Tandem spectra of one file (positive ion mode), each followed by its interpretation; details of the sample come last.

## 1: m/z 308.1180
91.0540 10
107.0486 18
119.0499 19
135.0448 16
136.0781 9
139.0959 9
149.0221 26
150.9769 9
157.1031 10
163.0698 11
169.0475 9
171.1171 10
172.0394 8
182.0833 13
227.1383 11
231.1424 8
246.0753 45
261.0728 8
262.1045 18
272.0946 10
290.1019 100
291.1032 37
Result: By mass alone: 171.1171 C13H15+, 91.0540 C7H7+. Observed at 1.6 min.

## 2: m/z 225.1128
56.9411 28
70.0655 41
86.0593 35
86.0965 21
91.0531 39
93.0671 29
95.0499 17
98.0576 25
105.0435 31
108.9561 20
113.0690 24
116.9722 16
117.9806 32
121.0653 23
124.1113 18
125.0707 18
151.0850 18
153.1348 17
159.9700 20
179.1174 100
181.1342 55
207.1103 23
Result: Losses from the precursor: C5H8O4 to 93.0671. By mass alone: 124.1113 C8H14N+, 121.0653 C8H9O+, 95.0499 C6H7O+, 86.0965 C5H12N+, 70.0655 C4H8N+. Commonly read as 86.0965 (leucine or isoleucine immonium), 70.0655 (proline immonium), though other structures fit. Observed at 1.5 min.

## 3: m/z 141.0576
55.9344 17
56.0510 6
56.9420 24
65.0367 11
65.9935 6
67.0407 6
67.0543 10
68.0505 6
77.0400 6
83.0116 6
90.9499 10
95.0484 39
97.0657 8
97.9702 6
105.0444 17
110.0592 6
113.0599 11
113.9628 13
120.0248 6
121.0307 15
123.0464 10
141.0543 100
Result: Losses from the precursor: H2O to 123.0464, CO to 113.0599, CO2 to 97.0657, CH2O2 + H2O to 77.0400. Observed at 1.6 min.

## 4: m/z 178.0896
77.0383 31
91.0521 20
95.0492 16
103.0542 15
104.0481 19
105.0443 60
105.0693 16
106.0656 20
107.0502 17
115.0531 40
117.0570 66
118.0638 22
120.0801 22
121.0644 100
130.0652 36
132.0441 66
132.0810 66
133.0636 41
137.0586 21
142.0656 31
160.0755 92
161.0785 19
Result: Losses from the precursor: 2 H2O to 142.0656, CH2O2 to 132.0810. Observed at 1.7 min.

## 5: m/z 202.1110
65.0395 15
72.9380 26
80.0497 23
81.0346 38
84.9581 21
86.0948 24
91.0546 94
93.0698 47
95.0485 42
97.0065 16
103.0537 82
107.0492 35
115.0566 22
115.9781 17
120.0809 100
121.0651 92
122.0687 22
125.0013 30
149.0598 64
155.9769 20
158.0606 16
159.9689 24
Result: By mass alone: 93.0698 C7H9+, 80.0497 C5H6N+, 65.0395 C5H5+. Observed at 1.5 min.

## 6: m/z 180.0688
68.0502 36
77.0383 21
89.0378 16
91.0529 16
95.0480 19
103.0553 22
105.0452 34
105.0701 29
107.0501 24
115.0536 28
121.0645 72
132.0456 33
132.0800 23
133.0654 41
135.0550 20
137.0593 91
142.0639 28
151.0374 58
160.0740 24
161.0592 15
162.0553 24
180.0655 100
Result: Losses from the precursor: H2O to 162.0553. By mass alone: 132.0800 C9H10N+, 105.0701 C8H9+. Observed at 1.8 min.

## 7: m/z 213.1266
55.0536 20 C4H7+
68.0492 23 C4H6N+
69.0340 20 C4H5O+
70.0650 27 C4H8N+
72.0804 95 C4H10N+
73.0821 11
86.0590 12 C4H8NO+
86.0960 11 C5H12N+
96.0434 27 C5H6NO+
98.0595 18 C5H8NO+
100.0746 9 C5H10NO+
114.0550 78 C5H8NO2+ loss of C5H9NO
139.1212 27
141.0995 19
155.1549 10
167.1176 100 C9H15N2O+ loss of CH2O2
168.1227 13
169.1329 28 C9H17N2O+ loss of CO2
171.1107 32
195.1119 9 C10H15N2O2+ loss of H2O
211.1422 18
213.1234 51 precursor
Result: Ion formula probably C10H17N2O3+. (p = 0.57). Observed at 1.3 min.

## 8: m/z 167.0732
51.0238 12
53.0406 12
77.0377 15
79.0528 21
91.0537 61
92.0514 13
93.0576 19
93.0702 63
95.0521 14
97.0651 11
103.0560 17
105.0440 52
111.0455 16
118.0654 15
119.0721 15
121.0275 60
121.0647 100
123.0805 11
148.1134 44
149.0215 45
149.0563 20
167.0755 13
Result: Losses from the precursor: CO2 to 123.0805, CH2O2 + H2O to 103.0560, C2H2O3 to 93.0702. Observed at 1.5 min.

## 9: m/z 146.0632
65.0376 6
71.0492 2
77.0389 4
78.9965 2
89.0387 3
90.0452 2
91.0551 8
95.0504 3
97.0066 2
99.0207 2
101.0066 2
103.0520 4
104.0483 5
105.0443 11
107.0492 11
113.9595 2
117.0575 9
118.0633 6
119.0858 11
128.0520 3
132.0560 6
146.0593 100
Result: Losses from the precursor: H2O to 128.0520. Observed at 1.6 min.

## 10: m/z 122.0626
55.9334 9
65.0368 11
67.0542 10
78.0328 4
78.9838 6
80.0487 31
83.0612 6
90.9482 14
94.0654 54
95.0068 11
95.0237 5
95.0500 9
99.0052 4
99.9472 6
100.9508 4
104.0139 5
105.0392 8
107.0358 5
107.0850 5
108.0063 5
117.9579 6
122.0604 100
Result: Losses from the precursor: HCN to 95.0500, CO to 94.0654. By mass alone: 95.0500 C6H7O+. Observed at 1.2 min.

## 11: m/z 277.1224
68.0487 42 C4H6N+
70.0657 7 C4H8N+
79.0197 13
91.0535 22 C7H7+
96.0436 7 C5H6NO+
107.0488 44 C7H7O+
119.0485 14 C8H7O+
131.0605 9 C8H7N2+
136.0759 100 C8H10NO+
137.0770 11
149.0215 19
173.1311 7 C13H17+
185.9649 8
199.1064 10
201.0507 8
201.1225 8
203.1183 36 C12H15N2O+ loss of C2H2O3
219.0766 7 C11H11N2O3+ loss of C3H6O
231.1130 92 C13H15N2O2+ loss of CH2O2
232.1152 30
259.1086 7 C14H15N2O3+ loss of H2O
277.1223 8
Result: C14H17N2O4+; most likely C14H16N2O4 as [M+H]+. No structure assigned. Class: Carboxylic acids and derivatives. (p = 0.84). Observed at 1.1 min.

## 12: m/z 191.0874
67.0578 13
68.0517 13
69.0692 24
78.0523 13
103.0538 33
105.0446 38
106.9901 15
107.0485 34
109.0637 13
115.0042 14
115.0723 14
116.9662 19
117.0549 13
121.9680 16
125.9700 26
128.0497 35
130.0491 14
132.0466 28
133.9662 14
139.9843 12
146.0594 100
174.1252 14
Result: By mass alone: 130.0491 C5H8NO3+, 103.0538 C8H7+. Observed at 1.6 min.

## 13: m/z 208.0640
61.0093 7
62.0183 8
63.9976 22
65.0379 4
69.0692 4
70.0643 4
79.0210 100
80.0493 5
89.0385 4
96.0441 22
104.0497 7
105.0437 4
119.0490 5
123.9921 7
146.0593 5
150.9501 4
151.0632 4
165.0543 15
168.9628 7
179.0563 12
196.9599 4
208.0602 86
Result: By mass alone: 104.0497 C7H6N+, 80.0493 C5H6N+. Observed at 1.1 min.

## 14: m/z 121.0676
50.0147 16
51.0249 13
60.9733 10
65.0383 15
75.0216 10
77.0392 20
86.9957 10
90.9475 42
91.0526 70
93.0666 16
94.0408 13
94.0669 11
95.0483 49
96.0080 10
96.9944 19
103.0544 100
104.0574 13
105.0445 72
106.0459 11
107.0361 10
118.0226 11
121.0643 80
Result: No confident match or formula. Observed at 1.4 min.

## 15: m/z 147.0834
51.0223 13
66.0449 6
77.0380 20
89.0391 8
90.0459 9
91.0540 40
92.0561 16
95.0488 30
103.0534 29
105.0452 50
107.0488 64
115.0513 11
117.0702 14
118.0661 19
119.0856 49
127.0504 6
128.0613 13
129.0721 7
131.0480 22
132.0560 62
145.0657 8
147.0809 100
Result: Losses from the precursor: H2O to 129.0721, CH2O to 117.0702. Observed at 1.7 min.

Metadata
Species: Stachybotrys
Instrument: Xevo G2 Q-Tof
Dataset: Stachybotrys at
Accession: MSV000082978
